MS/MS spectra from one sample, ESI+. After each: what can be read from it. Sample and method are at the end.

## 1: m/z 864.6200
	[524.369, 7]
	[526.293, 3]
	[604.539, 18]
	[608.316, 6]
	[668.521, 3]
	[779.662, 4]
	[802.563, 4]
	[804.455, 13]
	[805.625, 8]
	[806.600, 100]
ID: Ion formula probably C46H90NO11S+. This scan alone may not settle the call. Retention time: 17.1 min.

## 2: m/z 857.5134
	[202.989, 1]
	[264.985, 2]
	[282.982, 100] "C5H9NaO10P+"
	[415.273, 1]
	[575.486, 41] "C33H67O7+"
	[595.344, 1]
	[597.462, 91]
	[601.251, 3]
	[615.479, 7]
	[839.501, 1]
ID: Probably PI 34:2, C43H79O13P, as [M+Na]+. This scan alone may not settle the call. Retention time: 15.1 min.

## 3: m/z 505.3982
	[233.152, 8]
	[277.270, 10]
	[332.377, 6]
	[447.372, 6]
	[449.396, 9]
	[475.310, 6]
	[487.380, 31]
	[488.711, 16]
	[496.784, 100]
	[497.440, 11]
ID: Likely siloxane background ion. This scan alone may not settle the call. Retention time: 15.7 min.

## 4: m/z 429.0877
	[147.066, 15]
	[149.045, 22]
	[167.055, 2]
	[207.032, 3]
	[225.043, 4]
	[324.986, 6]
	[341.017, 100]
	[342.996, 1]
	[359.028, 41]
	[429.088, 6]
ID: Likely siloxane background ion. Retention time: 16.2 min.

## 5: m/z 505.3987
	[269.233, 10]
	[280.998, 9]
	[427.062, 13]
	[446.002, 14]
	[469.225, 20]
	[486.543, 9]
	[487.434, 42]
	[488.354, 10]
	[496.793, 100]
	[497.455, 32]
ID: Ion formula probably C30H53N2O4+. This scan alone may not settle the call. Much of the strong signal is not assigned to this ion. Retention time: 14.9 min.

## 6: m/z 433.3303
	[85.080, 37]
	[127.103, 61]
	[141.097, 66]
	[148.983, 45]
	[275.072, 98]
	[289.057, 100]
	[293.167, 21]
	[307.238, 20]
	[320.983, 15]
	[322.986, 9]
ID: Ion formula probably C27H45O4+. This scan alone may not settle the call. Much of the strong signal is not assigned to this ion. Retention time: 15.3 min.

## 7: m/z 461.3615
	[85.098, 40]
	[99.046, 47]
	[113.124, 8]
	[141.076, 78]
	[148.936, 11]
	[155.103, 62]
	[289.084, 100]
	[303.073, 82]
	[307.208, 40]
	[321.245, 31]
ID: The ion is C29H49O4+. This scan alone may not settle the call. Much of the strong signal is not assigned to this ion. Retention time: 16.3 min.

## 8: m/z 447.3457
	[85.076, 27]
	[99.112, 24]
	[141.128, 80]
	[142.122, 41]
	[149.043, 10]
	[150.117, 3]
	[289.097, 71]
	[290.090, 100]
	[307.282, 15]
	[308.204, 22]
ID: Ion formula probably C28H47O4+. This scan alone may not settle the call. Much of the strong signal is not assigned to this ion. Retention time: 15.9 min.

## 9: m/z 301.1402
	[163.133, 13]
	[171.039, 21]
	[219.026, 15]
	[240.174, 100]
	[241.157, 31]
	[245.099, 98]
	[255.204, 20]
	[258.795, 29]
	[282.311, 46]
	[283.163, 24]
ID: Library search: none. Formula: undetermined. Small ions: 163.133 C8H19O3+. Retention time: 16.4 min.

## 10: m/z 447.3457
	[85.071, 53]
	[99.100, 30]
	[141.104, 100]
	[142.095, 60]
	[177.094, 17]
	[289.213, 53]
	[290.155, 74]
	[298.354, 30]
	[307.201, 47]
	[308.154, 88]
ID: Ion formula probably C28H47O4+. This scan alone may not settle the call. Much of the strong signal is not assigned to this ion. Retention time: 14.8 min.

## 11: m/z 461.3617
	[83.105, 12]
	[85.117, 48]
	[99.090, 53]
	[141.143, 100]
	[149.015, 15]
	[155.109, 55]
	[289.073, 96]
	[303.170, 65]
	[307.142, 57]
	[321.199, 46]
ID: The ion is C29H49O4+. This scan alone may not settle the call. Much of the strong signal is not assigned to this ion. Retention time: 16.0 min.

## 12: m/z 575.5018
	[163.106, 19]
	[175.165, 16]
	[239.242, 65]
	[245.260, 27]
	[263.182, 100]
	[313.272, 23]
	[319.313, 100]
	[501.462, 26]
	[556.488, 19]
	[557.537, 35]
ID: The ion is C37H67O4+. This scan alone may not settle the call. Retention time: 15.3 min.

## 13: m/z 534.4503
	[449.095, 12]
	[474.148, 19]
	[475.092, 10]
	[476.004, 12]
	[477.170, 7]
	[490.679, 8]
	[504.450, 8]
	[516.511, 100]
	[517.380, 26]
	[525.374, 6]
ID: Ion formula probably C33H60NO4+. This scan alone may not settle the call. Much of the strong signal is not assigned to this ion. Retention time: 15.5 min.

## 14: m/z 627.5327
	[91.054, 18] "C7H7+"
	[93.069, 11] "C7H9+"
	[95.085, 32] "C7H11+"
	[105.070, 16] "C8H9+"
	[109.101, 19] "C8H13+"
	[119.085, 24] "C9H11+"
	[133.101, 18] "C10H13+"
	[203.179, 22] "C15H23+"
	[341.305, 100] "C21H41O3+"
	[627.534, 41] "C41H71O4+ precursor"
ID: Ion formula probably C41H71O4+. Retention time: 17.0 min.

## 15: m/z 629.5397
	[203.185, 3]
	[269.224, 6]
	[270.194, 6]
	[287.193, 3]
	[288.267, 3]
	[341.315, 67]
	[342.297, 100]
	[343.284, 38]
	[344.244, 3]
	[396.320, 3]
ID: Ion formula probably C41H71O4+. What was isolated is the M+2 isotope of that ion. Retention time: 17.0 min.

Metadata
Sample origin: Homo sapiens
Material: plasma
Method: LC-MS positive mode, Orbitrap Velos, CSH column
Extract: modified Folch chloroform/methanol
Project: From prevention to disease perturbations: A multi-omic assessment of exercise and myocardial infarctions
